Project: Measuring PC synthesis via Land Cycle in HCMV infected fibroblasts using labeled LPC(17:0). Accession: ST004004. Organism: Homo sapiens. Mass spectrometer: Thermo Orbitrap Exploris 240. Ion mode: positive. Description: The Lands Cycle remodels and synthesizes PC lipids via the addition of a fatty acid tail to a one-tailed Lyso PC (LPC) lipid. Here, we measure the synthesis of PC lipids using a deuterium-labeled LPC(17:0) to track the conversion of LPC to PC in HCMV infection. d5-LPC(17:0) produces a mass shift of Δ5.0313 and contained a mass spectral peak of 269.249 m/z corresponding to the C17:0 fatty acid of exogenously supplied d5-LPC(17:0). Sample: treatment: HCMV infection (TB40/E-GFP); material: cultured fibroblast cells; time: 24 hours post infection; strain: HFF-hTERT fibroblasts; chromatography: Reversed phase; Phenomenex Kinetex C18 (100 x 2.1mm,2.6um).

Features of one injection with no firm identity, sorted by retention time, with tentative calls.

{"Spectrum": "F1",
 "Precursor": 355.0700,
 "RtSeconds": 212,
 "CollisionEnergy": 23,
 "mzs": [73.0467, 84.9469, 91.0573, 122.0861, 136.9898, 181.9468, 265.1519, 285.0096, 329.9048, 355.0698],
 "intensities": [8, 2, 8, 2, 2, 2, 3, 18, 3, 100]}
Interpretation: Likely siloxane background ion. Confidence 0.95.

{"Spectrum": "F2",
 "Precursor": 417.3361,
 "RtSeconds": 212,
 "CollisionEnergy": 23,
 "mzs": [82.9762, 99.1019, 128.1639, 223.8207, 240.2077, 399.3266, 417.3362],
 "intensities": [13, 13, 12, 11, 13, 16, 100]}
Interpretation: Ion formula probably C27H45O3+.

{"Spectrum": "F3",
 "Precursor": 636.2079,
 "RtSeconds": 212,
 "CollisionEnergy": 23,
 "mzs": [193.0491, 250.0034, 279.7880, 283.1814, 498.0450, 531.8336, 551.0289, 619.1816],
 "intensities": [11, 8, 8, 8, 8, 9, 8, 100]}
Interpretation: Neutral losses: NH3 to 619.1816. Candidate ion formulas, none certain: C33H34NO12+ (score 0.75, explains 53%). If right, neutral C33H30O12, [M+NH4]+. Under C33H34NO12+: fragments: 619.1816 C33H31O12+, 250.0034 C3H8NO12+, 193.0491 C10H9O4+.

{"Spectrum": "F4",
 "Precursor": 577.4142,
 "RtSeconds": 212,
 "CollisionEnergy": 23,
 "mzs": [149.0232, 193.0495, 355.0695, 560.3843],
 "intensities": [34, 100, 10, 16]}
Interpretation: [M+NH4]+ of C30H54O9; best candidate, uncertain: Anapoe-X-114, CC(C)(C)CC(C)(C)c1ccc(OCCOCCOCCOCCOCCOCCOCCOCCO)cc1. The selected precursor is its M+1 isotope peak. Confidence 0.69. The spectrum may be mixed.

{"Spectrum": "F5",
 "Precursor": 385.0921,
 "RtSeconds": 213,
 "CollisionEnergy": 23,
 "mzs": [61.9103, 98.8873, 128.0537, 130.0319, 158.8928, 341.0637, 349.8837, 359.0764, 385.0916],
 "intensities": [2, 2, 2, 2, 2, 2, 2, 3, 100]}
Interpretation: Ion formula probably C20H17O8+. A better scan would help confirm this.

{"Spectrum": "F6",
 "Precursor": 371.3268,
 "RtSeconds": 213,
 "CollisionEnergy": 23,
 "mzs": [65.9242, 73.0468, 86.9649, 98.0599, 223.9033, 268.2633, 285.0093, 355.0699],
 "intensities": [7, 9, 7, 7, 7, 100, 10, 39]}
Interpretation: Ion formula probably C21H43N2O3+. Confidence 0.77. The spectrum may be mixed.
Peaks: 268.2633 = C17H34NO+; 98.0599 = C5H8NO+

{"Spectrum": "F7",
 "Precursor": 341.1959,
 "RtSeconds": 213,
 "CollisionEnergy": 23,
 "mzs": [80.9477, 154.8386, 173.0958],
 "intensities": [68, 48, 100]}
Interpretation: Ion formula probably C18H29O6+.

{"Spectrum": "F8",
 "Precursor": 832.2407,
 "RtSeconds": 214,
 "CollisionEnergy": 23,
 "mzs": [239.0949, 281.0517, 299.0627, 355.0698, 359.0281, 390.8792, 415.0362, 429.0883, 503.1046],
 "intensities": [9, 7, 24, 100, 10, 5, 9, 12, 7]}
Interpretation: Likely siloxane background ion. Confidence 0.95.

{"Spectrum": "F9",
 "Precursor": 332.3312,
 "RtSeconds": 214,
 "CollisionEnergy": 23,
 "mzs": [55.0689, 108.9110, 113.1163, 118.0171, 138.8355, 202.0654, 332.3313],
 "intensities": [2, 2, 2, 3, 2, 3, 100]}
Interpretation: Ion formula probably C23H42N+.

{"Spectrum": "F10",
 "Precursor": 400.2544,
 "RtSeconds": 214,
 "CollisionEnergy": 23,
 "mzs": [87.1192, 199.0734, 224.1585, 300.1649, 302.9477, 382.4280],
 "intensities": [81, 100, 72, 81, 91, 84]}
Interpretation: Ion formula probably C18H40O7P+. The selected precursor is its M+1 isotope peak. The spectrum may be mixed.

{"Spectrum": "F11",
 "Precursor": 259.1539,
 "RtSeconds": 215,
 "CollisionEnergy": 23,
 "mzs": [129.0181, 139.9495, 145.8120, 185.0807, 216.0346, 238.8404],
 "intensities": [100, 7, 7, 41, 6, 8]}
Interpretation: Likely formula C13H22O5 ([M+H]+, ion C13H23O5+). A better scan would help confirm this. Confidence 0.86.
Peaks: 185.0807 = C9H13O4+ loss of C4H10O; 129.0181 = C5H5O4+
Ranked candidates for C13H22O5 [M+H]+: 0.07 dibutyl 3-oxopentanedioate, CCCCOC(=O)CC(=O)CC(=O)OCCCC; 0.04 dibutyl 2-acetylpropanedioate, CCCCOC(=O)C(C(C)=O)C(=O)OCCCC; 0.89 none of these

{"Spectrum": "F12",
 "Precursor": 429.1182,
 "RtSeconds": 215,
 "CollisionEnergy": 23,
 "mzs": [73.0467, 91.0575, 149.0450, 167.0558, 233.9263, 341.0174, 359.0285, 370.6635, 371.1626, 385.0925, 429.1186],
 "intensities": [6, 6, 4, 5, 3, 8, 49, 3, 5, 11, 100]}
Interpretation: Likely siloxane background ion. Confidence 0.95.

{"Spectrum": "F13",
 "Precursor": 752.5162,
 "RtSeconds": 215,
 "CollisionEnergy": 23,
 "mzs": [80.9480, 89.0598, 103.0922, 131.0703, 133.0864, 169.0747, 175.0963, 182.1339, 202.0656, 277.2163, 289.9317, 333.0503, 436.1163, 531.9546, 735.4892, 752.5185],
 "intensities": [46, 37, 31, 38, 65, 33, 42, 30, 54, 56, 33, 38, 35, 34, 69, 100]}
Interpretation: Ion formula probably C38H74NO13+. Likely class: Benzene and substituted derivatives. A better scan would help confirm this. Confidence 0.85.
Peaks: 752.5185 = C38H74NO13+ (precursor); 735.4892 = C38H71O13+ loss of NH3; 277.2163 = C18H29O2+; 175.0963 = C8H15O4+; 133.0864 = C6H13O3+; 131.0703 = C6H11O3+; 89.0598 = C4H9O2+

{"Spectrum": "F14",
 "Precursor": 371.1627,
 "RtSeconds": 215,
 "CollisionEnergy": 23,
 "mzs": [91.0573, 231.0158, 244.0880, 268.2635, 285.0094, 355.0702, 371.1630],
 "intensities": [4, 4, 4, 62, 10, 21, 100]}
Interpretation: Likely siloxane background ion. Confidence 0.95. The spectrum may be mixed.

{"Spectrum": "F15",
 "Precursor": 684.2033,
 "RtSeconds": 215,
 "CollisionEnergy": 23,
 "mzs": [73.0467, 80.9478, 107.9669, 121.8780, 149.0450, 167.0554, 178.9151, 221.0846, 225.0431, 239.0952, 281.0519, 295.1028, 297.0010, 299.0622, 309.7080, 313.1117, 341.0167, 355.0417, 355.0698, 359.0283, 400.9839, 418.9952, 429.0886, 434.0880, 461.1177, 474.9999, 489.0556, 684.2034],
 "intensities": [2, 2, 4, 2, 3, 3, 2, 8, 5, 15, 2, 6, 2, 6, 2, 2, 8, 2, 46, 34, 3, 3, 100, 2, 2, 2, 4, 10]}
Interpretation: Likely siloxane background ion. Confidence 0.95.

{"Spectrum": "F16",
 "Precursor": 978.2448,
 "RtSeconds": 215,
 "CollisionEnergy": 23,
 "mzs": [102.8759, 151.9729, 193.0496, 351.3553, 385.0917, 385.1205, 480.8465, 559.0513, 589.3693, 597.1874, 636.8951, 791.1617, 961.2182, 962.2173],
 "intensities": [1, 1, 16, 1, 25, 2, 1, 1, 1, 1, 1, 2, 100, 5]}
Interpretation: [M+NH4]+ of C50H40O20, probably O=C1OCCOC(=O)c2ccc(cc2)C(=O)OCCOC(=O)c2ccc(cc2)C(=O)OCCOC(=O)c2ccc(cc2)C(=O)OCCOC(=O)c2ccc(cc2)C(=O)OCCOC(=O)c2ccc1cc2. Confidence 0.80.
Peaks: 961.2182 = C50H41O20+ loss of NH3; 385.0917 = C20H17O8+; 193.0496 = C10H9O4+
Ranked candidates for C50H40O20 [M+NH4]+: 0.80 O=C1OCCOC(=O)c2ccc(cc2)C(=O)OCCOC(=O)c2ccc(cc2)C(=O)OCCOC(=O)c2ccc(cc2)C(=O)OCCOC(=O)c2ccc(cc2)C(=O)OCCOC(=O)c2ccc1cc2; 0.20 none of these

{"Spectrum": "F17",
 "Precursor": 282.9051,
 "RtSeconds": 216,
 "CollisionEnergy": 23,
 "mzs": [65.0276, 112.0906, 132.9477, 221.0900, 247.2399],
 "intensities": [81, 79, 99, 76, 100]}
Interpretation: Ion formula probably C8H5KO3PS2+. A better scan would help confirm this. The spectrum may be mixed.

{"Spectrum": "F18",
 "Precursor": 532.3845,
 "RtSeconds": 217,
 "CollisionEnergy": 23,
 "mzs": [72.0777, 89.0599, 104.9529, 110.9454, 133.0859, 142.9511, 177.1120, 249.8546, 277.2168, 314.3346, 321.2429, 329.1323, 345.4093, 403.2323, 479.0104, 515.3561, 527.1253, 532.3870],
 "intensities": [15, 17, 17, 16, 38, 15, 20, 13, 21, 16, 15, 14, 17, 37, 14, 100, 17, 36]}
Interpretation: [M+NH4]+ of C28H50O8; best candidate, uncertain: CC(C)(C)CC(C)(C)c1ccc(OCCOCCOCCOCCOCCOCCOCCO)cc1. Likely class: Benzene and substituted derivatives. A better scan would help confirm this. Confidence 0.67.
Peaks: 532.3870 = C28H54NO8+ (precursor); 515.3561 = C28H51O8+ loss of NH3; 403.2323 = C20H35O8+; 277.2168 = C18H29O2+
Ranked candidates for C28H50O8 [M+NH4]+: 0.67 CC(C)(C)CC(C)(C)c1ccc(OCCOCCOCCOCCOCCOCCOCCO)cc1; 0.04 CCCCCC(C)(C)c1ccc(OCCOCCOCCOCCOCCOCCOCCO)cc1; 0.29 none of these

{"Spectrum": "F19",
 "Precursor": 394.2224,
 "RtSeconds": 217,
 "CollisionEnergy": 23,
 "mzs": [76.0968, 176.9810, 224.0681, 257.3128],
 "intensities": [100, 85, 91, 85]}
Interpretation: Ion formula probably C21H32NO6+. Another ion of the same compound would help confirm this.
